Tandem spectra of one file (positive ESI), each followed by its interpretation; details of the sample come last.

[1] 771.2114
136.076 (58), 145.029 (240, C9H5O2+), 177.055 (999, C10H9O3+), 182.081 (137), 194.082 (219), 212.092 (154), 283.060 (184, C16H11O5+), 311.102 (59), 313.070 (336, C17H13O6+), 337.071 (171, C19H13O6+), 339.100 (65), 341.113 (66), 367.081 (59, C20H15O7+), 371.124 (129), 373.140 (130), 397.092 (74, C21H17O8+), 415.102 (68, C21H19O9+), 433.114 (83, C21H21O10+)
Result: Composition C37H39O18+; not identified further. Class: Flavonoids. This scan alone may not settle the call. Retention 2.7 min.

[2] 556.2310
138.091 (411, C8H12NO+), 152.071 (244, C8H10NO2+), 166.086 (999, C9H12NO2+), 172.040 (125, C10H6NO2+), 175.039 (266, C10H7O3+), 204.066 (786, C11H10NO3+), 207.065 (612, C11H11O4+), 279.076 (220, C16H11N2O3+), 321.088 (292, C18H13N2O4+), 325.119 (723, C18H17N2O4+), 327.098 (131, C17H15N2O5+), 327.134 (139, C18H19N2O4+), 341.114 (270, C18H17N2O5+), 343.129 (137, C18H19N2O5+), 353.114 (463, C19H17N2O5+), 474.168 (236), 506.194 (601, C27H28N3O7+ (loss of CH6O2)), 524.202 (318, C27H30N3O8+ (loss of CH4O))
Result: Ion formula probably C28H34N3O9+. Retention 2.7 min.

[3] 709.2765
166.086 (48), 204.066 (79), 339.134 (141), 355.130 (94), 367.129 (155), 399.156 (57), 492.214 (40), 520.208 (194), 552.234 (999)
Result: Formula candidates: C40H41N2O10+ (score 0.23, explains 97%). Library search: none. Retention 2.8 min.

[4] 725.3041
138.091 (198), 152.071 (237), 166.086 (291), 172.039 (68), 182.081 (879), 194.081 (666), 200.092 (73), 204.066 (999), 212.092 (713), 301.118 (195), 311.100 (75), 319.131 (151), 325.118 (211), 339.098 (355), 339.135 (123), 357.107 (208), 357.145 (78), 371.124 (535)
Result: Fragments with one fitting formula: 152.071 C8H10NO2+, 138.091 C8H12NO+. Formula: undetermined. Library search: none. Retention 2.8 min.

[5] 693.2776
204.066 (151, C11H10NO3+), 259.108 (396, C14H15N2O3+), 301.118 (861, C16H17N2O4+), 319.129 (999, C16H19N2O5+), 325.119 (63, C18H17N2O4+), 337.139 (144, C16H21N2O6+)
Result: Ion formula probably C35H41N4O11+. Class: Tetrapyrroles and derivatives. Retention 2.7 min.

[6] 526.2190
110.097 (204, C7H12N+), 138.092 (465, C8H12NO+), 166.087 (999, C9H12NO2+), 190.050 (141, C10H8NO3+), 204.066 (177, C11H10NO3+), 297.124 (207, C17H17N2O3+), 299.103 (137, C16H15N2O4+), 301.119 (266, C16H17N2O4+), 313.118 (264, C17H17N2O4+), 323.103 (799, C18H15N2O4+), 325.119 (974, C18H17N2O4+), 329.114 (304, C17H17N2O5+ (loss of C10H15NO3)), 341.113 (211, C18H17N2O5+ (loss of C9H15NO3)), 343.129 (185, C18H19N2O5+ (loss of C9H13NO3)), 361.141 (463, C18H21N2O6+ (loss of C9H11NO2)), 476.182 (170, C26H26N3O6+ (loss of CH6O2)), 494.191 (342, C26H28N3O7+ (loss of CH4O)), 508.207 (460, C27H30N3O7+ (loss of H2O))
Result: Likely formula C27H31N3O8 ([M+H]+, ion C27H32N3O8+). Class: Tetrapyrroles and derivatives. Retention 2.9 min.

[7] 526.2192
120.081 (62, C8H10N+), 124.076 (201, C7H10NO+), 136.076 (85, C8H10NO+), 138.091 (140, C8H12NO+), 152.071 (67, C8H10NO2+), 166.086 (430, C9H12NO2+), 172.039 (83, C10H6NO2+), 190.050 (225, C10H8NO3+), 204.066 (292, C11H10NO3+), 297.123 (164, C17H17N2O3+), 323.102 (70, C18H15N2O4+), 325.118 (999, C18H17N2O4+), 329.114 (249, C17H17N2O5+ (loss of C10H15NO3)), 341.113 (189, C18H17N2O5+ (loss of C9H15NO3)), 343.129 (204, C18H19N2O5+ (loss of C9H13NO3)), 452.180 (66), 476.183 (93, C26H26N3O6+ (loss of CH6O2)), 494.192 (413, C26H28N3O7+ (loss of CH4O))
Result: Likely formula C27H31N3O8 ([M+H]+, ion C27H32N3O8+). Class: Tetrapyrroles and derivatives. Retention 2.8 min.

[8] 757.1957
135.044 (42, C8H7O2+), 145.029 (67, C9H5O2+), 147.044 (40, C9H7O2+), 163.039 (999, C9H7O3+), 283.060 (280, C16H11O5+), 307.081 (58, C15H15O7+), 309.076 (44, C18H13O5+), 313.070 (449, C17H13O6+), 337.071 (216, C19H13O6+), 349.071 (42, C20H13O6+), 367.081 (122, C20H15O7+), 379.084 (91), 397.091 (79, C21H17O8+), 415.103 (126, C21H19O9+), 433.113 (111, C21H21O10+)
Result: [M+H]+ of C36H36O18; a weak lead is O=C(C=Cc1ccc(O)c(O)c1)OCC1OC(OC2C(c3c(O)cc4oc(-c5ccc(O)cc5)cc(=O)c4c3O)OC(CO)C(O)C2O)C(O)C(O)C1O or something close to it. Class: Flavonoids. Retention 2.6 min.
Ranked candidates for C36H36O18 [M+H]+: O=C(C=Cc1ccc(O)c(O)c1)OCC1OC(OC2C(c3c(O)cc4oc(-c5ccc(O)cc5)cc(=O)c4c3O)OC(CO)C(O)C2O)C(O)C(O)C1O (0.23); Isovitexin 7-O-(6'''-caffeoyl)-glucopyranoside, O=C(C=Cc1ccc(O)c(O)c1)OCC1OC(Oc2cc3oc(-c4ccc(O)cc4)cc(=O)c3c(O)c2C2OC(CO)C(O)C(O)C2O)C(O)C(O)C1O (0.08); other (0.69)

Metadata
Species: Cucumis melo
Mass spectrometer: Q Exactive
Sample: material: leaf 4; treatment: Pseudomonas 1606
Dataset: bacterized plants
